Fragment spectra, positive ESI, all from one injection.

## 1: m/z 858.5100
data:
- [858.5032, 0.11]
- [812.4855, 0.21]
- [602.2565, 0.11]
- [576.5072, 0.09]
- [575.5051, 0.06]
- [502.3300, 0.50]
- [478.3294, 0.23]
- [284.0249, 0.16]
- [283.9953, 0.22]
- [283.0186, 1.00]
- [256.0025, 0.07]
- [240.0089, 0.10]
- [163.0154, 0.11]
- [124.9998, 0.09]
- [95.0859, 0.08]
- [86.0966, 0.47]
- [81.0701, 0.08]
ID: By mass alone: 95.0859 C7H11+, 86.0966 C5H12N+, 81.0701 C6H9+. Observed at 465 s.

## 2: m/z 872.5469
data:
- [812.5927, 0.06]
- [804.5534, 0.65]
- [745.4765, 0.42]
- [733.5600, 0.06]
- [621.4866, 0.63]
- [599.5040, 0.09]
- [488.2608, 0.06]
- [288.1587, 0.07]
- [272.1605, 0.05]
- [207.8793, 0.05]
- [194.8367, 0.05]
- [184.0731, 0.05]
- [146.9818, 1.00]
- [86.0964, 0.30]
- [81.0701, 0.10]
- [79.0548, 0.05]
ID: By mass alone: 86.0964 C5H12N+, 81.0701 C6H9+. Observed at 420 s.

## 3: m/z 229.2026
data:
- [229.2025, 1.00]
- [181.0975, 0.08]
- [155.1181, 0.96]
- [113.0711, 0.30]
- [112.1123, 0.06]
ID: Likely formula C11H24N4O ([M+H]+, ion C11H25N4O+). This scan alone may not settle the call. Estimated probability 0.86. Observed at 133 s.
Peak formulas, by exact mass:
  112.1123 = C7H14N+
  113.0711 = C5H9N2O+
  155.1181 = C8H15N2O+ (loss of C3H10N2)
  229.2025 = C11H25N4O+ precursor
Ranked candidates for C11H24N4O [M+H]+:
  NCCCNCCCCN1CCCNC1=O (in silico) (14%)
  N-(3-aminopropyl)-N'-(3-isocyanatopropyl)butane-1,4-diamine, NCCCNCCCCNCCCN=C=O (3%)
  other (83%)

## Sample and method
Organism or sample type: Zea mays, Bacillus subtilis
Mass spectrometer: Q-Exactive
Preparation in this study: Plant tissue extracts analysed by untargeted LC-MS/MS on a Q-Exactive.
Sample metadata: time: time point T4; material: root
Project: Corn Time Laps II
Tags: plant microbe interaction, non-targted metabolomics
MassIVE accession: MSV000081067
